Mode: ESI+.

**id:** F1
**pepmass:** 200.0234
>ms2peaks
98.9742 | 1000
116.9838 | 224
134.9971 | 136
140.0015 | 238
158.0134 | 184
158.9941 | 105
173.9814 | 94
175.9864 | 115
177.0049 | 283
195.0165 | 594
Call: Probably not a sample metabolite as such: calcium adduct ion, CaC6H10NO4+. Retention 0.4 min.

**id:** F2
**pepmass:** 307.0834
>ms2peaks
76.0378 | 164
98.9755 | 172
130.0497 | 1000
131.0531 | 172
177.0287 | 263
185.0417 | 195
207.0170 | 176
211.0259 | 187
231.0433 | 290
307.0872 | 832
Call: No confident match or formula. Retention 0.9 min.

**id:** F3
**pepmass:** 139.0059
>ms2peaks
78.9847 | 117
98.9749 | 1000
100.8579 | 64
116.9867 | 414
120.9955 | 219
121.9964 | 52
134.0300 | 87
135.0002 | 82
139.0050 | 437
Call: Ion formula probably C3H7O4S+. Retention 1.6 min.
Peak formulas, by exact mass: 78.9847: CH3O2S+ loss of C2H4O2; 98.9749: H3O4S+ loss of C3H4; 120.9955: C3H5O3S+ loss of H2O; 139.0050: precursor

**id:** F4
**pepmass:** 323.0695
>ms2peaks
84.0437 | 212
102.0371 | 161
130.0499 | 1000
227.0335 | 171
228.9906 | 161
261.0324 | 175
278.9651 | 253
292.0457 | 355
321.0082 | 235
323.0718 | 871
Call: Unassigned. Retention 2.1 min.

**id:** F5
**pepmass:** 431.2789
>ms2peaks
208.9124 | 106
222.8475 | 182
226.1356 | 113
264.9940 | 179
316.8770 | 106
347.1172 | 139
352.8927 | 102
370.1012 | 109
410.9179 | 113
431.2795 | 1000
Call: Ion formula probably C24H40NaO5+. Another ion of the same compound would help confirm this. Retention 6.9 min.

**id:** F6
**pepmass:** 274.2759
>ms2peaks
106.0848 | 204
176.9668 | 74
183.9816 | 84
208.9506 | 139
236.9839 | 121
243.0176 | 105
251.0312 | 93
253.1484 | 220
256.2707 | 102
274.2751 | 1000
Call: Ion formula probably C16H36NO2+. This scan alone may not settle the call. Retention 7.0 min.

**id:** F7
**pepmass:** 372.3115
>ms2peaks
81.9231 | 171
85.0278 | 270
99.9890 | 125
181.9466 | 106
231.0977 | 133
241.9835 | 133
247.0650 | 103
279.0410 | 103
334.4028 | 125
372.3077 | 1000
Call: Ion formula C21H42NO4+; adduct and structure open. This scan alone may not settle the call. Retention 8.0 min.

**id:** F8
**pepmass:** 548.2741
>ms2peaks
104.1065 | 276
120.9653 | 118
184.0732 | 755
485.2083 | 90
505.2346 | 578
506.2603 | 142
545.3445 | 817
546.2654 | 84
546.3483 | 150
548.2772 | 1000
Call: Ion formula probably C27H44NNaO7P+. Class: Glycerophospholipids. This scan alone may not settle the call. Retention 8.2 min.
Peak formulas, by exact mass: 104.1065: C5H14NO+; 505.2346: C25H39NaO7P+ loss of C2H5N; 506.2603: C25H42NNaO6P+ loss of C2H2O; 548.2772: precursor

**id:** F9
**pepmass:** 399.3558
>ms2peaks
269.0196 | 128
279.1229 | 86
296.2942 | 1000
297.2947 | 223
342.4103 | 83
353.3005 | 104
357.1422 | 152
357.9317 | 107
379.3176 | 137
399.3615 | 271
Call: C23H47N2O3+; most likely C23H46N2O3 as [M+H]+. No structure assigned. This scan alone may not settle the call. Retention 8.4 min.
Structure candidates for C23H46N2O3 [M+H]+, most likely first: pendecamaine, CCCCCCCCCCCCCCCC(=O)NCCC[N+](C)(C)CC(=O)[O-]: 36%; not listed: 64%
Peak formulas, by exact mass: 296.2942: C19H38NO+ loss of C4H9NO2; 399.3615: precursor

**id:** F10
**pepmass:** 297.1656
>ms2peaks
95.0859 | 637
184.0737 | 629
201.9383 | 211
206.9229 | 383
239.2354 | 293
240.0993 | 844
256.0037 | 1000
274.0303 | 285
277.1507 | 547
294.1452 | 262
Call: Unassigned. Retention 8.5 min.

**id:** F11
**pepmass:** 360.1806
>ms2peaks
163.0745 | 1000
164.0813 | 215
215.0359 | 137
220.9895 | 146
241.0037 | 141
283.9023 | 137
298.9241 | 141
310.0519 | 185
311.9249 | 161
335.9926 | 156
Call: Ion formula probably C20H26NO5+. Some main peaks are unassigned, so the spectrum may be mixed. Retention 8.8 min.

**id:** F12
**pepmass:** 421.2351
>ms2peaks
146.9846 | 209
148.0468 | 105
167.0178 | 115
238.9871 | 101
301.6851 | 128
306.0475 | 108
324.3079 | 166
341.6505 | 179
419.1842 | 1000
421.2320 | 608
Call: Ion formula probably C18H39NaO7P+. This scan alone may not settle the call. Some main peaks are unassigned, so the spectrum may be mixed. Retention 8.9 min.

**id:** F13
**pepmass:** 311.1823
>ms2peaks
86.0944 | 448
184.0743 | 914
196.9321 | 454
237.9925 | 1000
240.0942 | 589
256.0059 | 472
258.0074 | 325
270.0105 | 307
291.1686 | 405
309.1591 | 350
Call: Unassigned. Retention 9.3 min.

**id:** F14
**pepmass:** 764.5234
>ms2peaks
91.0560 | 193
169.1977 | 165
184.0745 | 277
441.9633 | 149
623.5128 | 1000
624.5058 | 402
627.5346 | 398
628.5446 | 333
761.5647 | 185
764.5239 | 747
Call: Ion formula probably C43H75NO8P+. Retention 9.7 min.

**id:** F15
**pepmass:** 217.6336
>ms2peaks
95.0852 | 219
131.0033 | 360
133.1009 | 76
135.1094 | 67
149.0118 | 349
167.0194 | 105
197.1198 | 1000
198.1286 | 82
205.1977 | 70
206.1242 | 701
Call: No confident match or formula. Retention 9.9 min.

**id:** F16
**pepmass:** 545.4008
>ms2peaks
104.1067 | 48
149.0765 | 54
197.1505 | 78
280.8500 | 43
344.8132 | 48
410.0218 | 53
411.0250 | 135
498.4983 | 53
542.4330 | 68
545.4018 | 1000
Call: Ion formula probably C28H58NaO8+. Another ion of the same compound would help confirm this. Retention 10.3 min.

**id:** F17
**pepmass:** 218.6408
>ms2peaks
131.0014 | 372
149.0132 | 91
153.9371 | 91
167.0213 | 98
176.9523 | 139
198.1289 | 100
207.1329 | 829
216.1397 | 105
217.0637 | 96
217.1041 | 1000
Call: No annotation. Retention 10.5 min.

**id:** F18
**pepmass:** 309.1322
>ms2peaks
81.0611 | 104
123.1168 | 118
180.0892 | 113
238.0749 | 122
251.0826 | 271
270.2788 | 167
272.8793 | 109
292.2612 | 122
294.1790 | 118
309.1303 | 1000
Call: Mass differences fit C5H7NO3 to 180.0892. Retention 11.6 min.

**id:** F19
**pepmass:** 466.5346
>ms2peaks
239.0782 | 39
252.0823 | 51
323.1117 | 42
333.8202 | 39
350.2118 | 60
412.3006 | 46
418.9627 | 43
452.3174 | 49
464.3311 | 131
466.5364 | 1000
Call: Ion formula probably C32H68N+. Retention 11.7 min.

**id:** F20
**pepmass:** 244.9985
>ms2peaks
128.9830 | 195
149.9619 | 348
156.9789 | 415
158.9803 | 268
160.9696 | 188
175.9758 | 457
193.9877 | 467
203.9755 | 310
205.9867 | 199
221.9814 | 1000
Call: Reads as inorganic or metal-containing ion. This scan alone may not settle the call. Retention 13.9 min.

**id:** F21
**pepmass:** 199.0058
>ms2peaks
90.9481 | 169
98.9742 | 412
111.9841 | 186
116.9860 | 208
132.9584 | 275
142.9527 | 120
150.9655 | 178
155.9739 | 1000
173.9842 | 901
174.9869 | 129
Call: Reads as inorganic or metal-containing ion. Retention 15.0 min.

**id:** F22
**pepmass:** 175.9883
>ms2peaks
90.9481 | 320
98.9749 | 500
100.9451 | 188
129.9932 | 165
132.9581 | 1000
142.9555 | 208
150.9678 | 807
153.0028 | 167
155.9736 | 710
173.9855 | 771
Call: Reads as inorganic or metal-containing ion. Retention 15.0 min.

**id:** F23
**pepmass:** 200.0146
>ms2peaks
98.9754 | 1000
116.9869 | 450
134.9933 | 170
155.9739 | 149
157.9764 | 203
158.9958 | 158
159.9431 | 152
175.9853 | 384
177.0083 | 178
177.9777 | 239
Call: Reads as inorganic or metal-containing ion. Retention 15.0 min.

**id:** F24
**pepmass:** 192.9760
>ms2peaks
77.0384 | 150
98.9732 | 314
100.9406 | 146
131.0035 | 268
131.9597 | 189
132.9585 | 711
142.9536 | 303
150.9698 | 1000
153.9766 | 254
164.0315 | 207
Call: No annotation. Retention 15.0 min.

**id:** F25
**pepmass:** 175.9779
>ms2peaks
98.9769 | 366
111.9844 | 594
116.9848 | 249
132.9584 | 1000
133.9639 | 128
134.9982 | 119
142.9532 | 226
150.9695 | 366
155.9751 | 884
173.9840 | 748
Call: Unassigned. Retention 15.0 min.

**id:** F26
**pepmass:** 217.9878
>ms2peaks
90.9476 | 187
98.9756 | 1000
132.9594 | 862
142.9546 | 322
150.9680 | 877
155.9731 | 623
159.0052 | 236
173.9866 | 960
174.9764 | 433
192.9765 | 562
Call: Reads as inorganic or metal-containing ion. This scan alone may not settle the call. Retention 15.0 min.

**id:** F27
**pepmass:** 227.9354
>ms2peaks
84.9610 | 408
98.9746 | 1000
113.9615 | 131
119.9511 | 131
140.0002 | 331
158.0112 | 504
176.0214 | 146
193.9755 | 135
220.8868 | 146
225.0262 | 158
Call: No annotation. Retention 15.0 min.

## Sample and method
Acquired on: maXis
Run type: pooled QC
Data set: CalTech murine model autism study
Keywords: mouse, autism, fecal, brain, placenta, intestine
